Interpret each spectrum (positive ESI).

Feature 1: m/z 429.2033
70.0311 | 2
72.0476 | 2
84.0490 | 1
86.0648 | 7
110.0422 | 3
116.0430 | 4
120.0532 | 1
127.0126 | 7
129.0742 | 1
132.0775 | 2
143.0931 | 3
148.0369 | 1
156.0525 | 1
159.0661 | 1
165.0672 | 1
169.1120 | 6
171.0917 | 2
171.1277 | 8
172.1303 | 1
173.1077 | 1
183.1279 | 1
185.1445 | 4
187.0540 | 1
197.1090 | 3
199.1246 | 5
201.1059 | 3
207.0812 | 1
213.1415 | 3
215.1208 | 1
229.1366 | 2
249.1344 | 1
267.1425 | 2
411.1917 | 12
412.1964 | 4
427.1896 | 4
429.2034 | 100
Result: Precursor loses H2O to 411.1917. Small ions: 173.1077 C11H13N2+, 171.0917 C11H11N2+. Formula: undetermined. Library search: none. Observed at 2.9 min.

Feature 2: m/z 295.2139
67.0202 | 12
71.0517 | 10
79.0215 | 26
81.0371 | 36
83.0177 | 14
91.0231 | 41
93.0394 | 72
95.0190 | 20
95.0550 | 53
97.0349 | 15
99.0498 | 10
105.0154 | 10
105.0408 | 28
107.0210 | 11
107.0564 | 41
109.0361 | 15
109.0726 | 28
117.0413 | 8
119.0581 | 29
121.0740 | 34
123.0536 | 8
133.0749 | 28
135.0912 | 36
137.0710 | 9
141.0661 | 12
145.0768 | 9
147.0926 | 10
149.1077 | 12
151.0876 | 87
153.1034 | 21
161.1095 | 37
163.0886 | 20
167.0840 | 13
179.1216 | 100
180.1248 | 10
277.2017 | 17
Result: Precursor loses H2O to 277.2017. Small ions: 149.1077 C9H13N2+, 141.0661 C6H9N2O2+, 137.0710 C7H9N2O+, 135.0912 C8H11N2+. Formula: undetermined. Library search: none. Observed at 5.1 min.

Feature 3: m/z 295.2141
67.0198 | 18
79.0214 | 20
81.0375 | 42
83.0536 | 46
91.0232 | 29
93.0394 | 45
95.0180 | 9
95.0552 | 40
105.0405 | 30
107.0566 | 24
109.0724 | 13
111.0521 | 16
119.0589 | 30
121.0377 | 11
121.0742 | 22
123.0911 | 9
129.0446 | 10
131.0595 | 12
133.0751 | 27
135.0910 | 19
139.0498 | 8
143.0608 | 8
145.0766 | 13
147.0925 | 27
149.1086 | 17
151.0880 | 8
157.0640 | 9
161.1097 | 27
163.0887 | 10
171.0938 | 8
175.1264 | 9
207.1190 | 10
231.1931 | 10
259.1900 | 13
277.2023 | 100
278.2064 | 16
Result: Precursor loses H2O to 277.2023. Small ions: 139.0498 C6H7N2O2+, 135.0910 C8H11N2+, 131.0595 C8H7N2+, 123.0911 C7H11N2+. Formula: undetermined. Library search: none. Observed at 4.1 min.

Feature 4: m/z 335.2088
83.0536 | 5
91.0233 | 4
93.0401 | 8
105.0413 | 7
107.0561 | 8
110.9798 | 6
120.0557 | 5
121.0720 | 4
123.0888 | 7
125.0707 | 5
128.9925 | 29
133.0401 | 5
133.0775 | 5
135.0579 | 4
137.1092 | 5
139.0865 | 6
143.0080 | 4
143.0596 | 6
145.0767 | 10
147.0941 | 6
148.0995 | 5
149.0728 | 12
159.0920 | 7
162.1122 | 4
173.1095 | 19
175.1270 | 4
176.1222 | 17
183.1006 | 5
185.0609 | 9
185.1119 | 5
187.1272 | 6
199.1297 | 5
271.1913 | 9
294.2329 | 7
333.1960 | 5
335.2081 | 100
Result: Precursor loses CH2O2 + H2O to 271.1913. Small ions: 159.0920 C10H11N2+, 143.0596 C9H7N2+. Often a marker: 159.0920 (tryptophan immonium); isomers are possible. Formula: undetermined. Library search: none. Observed at 4.6 min.

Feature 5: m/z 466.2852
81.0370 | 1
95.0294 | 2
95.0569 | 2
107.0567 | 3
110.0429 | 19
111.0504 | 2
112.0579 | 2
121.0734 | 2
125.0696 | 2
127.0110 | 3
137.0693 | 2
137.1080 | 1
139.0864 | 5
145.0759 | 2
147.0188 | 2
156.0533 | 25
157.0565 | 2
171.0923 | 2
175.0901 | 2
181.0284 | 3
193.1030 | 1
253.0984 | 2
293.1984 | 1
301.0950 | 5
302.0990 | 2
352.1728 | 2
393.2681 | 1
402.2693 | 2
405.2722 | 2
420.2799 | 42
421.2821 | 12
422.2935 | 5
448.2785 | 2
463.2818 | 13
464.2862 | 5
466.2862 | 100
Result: Precursor loses CO2 to 422.2935, CH2O2 to 420.2799. Formula: undetermined. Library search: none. Observed at 3.5 min.

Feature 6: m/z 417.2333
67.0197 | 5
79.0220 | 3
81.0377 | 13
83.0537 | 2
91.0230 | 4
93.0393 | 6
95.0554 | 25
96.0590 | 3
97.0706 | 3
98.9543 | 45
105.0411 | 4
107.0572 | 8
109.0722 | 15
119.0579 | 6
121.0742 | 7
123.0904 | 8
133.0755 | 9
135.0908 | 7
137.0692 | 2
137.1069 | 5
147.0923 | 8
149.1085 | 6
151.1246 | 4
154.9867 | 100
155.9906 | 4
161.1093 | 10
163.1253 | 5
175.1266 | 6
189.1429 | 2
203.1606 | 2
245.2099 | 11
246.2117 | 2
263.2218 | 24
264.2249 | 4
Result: Small ions: 135.0908 C8H11N2+, 133.0755 C8H9N2+. Formula: undetermined. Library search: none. Observed at 5.0 min.

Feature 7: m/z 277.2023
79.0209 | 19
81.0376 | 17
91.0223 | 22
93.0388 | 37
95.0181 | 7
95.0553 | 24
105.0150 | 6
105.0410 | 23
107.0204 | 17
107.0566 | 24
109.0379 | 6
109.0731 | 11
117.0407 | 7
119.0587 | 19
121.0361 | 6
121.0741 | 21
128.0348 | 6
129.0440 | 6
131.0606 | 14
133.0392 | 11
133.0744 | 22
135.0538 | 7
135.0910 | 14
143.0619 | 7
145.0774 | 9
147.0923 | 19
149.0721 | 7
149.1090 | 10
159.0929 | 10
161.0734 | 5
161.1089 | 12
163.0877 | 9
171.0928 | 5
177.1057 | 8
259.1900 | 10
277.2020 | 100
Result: Precursor loses H2O to 259.1900. Small ions: 135.0910 C8H11N2+, 131.0606 C8H7N2+. Formula: undetermined. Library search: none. Observed at 4.1 min.

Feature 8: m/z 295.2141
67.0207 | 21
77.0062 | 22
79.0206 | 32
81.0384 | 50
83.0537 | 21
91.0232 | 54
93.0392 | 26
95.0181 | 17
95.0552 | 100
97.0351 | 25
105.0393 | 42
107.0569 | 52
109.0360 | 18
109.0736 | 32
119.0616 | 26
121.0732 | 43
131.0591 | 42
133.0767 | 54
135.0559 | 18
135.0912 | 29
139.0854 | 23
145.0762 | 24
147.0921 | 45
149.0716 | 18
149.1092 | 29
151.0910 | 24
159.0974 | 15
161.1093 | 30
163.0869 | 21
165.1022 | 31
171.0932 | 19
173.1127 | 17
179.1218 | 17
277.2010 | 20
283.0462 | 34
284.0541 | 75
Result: Small ions: 147.0921 C9H11N2+, 145.0762 C9H9N2+, 135.0912 C8H11N2+. Formula: undetermined. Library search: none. Observed at 4.6 min.

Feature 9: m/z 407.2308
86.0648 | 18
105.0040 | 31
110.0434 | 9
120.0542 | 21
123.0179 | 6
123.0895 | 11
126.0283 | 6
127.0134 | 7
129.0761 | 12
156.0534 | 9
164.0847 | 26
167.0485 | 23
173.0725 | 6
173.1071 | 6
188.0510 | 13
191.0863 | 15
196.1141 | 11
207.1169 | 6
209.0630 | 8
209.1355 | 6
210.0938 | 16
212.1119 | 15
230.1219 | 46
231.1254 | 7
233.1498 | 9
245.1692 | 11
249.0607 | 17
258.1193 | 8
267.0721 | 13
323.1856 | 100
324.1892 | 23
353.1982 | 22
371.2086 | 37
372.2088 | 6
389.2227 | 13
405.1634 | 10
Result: Precursor loses 2 H2O to 371.2086, 3 H2O to 353.1982. Small ions: 173.1071 C11H13N2+. Formula: undetermined. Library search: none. Observed at 2.5 min.

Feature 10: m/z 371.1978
84.9964 | 3
93.0402 | 4
95.0188 | 6
99.0508 | 3
105.0403 | 5
107.0570 | 17
109.0371 | 5
109.0726 | 5
119.0581 | 6
120.0555 | 3
121.0743 | 15
131.0596 | 3
133.0755 | 100 <C8H9N2+>
134.0792 | 10
135.0549 | 21 <C7H7N2O+>
135.0916 | 6 <C8H11N2+>
136.0589 | 3
137.0708 | 81 <C7H9N2O+>
138.0742 | 7
147.0922 | 3
149.0717 | 4 <C8H9N2O+>
149.1085 | 22
151.0149 | 13
151.0879 | 3
152.0190 | 3
153.0667 | 3
155.0828 | 4
163.1249 | 3
173.1107 | 11
175.1272 | 2
177.1424 | 14
191.1231 | 21
193.1396 | 3
207.0817 | 8
209.1342 | 3
211.1503 | 5
Result: Best ion formula, uncertain: C21H27N2O4+. Estimated probability 0.88. Observed at 3.0 min.

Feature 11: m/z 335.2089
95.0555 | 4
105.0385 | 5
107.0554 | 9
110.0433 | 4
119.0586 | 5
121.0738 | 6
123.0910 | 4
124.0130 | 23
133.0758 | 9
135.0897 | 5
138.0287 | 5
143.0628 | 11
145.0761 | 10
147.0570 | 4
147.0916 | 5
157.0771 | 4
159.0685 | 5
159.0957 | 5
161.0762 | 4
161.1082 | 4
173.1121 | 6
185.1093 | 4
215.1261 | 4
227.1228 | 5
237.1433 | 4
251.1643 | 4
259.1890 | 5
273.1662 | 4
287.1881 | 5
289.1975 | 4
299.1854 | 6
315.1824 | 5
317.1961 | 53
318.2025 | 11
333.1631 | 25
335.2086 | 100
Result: Small ions: 147.0916 C9H11N2+, 145.0761 C9H9N2+, 133.0758 C8H9N2+, 123.0910 C7H11N2+. Formula: undetermined. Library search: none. Observed at 4.1 min.

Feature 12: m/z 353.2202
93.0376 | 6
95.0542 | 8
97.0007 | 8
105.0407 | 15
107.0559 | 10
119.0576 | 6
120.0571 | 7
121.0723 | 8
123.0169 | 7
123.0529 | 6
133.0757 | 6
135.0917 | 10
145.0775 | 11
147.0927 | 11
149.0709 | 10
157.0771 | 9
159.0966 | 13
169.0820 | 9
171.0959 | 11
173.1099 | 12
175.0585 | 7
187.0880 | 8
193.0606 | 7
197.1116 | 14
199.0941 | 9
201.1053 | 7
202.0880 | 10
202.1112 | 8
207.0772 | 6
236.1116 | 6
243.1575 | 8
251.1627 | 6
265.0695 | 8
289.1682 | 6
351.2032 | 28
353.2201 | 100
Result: Best ion formula, uncertain: C20H30N2NaO2+. A better scan would help confirm this. Observed at 3.9 min.

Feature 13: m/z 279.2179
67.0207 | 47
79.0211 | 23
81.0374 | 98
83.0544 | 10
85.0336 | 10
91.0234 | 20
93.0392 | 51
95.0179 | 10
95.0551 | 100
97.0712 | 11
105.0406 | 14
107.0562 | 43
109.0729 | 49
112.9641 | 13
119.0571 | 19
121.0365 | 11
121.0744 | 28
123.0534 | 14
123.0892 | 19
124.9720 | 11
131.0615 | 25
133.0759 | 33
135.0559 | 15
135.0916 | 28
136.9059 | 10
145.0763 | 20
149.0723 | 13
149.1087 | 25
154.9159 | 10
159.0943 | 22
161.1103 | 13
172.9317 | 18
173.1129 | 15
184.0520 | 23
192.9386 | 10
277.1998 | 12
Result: Small ions: 135.0916 C8H11N2+, 133.0759 C8H9N2+. Formula: undetermined. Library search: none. Observed at 5.1 min.

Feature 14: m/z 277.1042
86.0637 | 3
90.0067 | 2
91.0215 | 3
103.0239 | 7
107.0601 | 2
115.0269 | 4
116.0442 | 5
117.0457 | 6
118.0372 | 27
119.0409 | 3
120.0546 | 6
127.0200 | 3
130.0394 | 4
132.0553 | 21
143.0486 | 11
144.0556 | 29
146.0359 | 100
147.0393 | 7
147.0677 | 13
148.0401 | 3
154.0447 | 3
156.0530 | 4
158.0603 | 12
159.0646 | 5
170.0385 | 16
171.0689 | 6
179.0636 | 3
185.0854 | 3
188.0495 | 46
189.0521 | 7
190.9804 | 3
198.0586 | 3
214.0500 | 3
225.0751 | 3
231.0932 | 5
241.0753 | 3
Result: Likely calcium adduct ion: CaC13H21N2S+. Estimated probability 0.50. Observed at 1.9 min.

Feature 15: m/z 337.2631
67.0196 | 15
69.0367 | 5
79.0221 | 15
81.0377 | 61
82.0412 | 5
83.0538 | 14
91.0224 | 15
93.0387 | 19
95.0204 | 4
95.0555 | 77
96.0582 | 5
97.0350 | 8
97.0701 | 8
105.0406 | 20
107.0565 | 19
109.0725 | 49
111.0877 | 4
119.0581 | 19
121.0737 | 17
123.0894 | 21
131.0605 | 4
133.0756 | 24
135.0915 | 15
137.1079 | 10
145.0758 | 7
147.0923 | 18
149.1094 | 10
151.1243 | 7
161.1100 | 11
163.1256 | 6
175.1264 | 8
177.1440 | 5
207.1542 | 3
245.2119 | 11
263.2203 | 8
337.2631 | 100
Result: Small ions: 145.0758 C9H9N2+, 137.1079 C8H13N2+, 135.0915 C8H11N2+, 133.0756 C8H9N2+, 131.0605 C8H7N2+. Formula: undetermined. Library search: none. Observed at 5.0 min.

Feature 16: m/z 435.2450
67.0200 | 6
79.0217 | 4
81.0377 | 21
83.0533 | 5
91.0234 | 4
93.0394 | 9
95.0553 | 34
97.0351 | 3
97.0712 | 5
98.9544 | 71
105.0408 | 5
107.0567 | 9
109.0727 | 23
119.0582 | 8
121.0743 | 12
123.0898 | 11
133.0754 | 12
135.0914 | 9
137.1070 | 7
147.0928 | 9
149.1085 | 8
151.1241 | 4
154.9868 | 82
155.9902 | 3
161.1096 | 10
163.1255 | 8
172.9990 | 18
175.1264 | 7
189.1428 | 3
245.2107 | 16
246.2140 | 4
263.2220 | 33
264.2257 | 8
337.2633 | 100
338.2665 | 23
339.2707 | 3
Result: Small ions: 137.1070 C8H13N2+, 135.0914 C8H11N2+, 133.0754 C8H9N2+. Formula: undetermined. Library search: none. Observed at 5.1 min.

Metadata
Organism or sample type: Bolbitius titubans
Acquired on: impact HD
Run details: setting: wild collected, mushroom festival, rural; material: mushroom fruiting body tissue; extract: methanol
Study: Mount Pisgah Mushrooms 2019 Samples
